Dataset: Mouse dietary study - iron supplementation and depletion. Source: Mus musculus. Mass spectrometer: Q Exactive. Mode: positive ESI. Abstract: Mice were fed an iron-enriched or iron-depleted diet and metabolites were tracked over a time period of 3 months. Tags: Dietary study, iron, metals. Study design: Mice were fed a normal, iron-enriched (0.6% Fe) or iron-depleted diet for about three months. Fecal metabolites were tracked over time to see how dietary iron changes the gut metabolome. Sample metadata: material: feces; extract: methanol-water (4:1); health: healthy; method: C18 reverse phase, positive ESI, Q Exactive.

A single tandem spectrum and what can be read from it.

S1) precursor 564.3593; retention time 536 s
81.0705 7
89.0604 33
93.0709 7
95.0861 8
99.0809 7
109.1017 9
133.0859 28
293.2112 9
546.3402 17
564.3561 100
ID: By mass alone: 109.1017 C8H13+, 99.0809 C6H11O+, 95.0861 C7H11+, 93.0709 C7H9+, 89.0604 C4H9O2+, 81.0705 C6H9+. Often a marker: 89.0604 (polyethylene glycol unit); isomers are possible. No formula scored well. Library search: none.
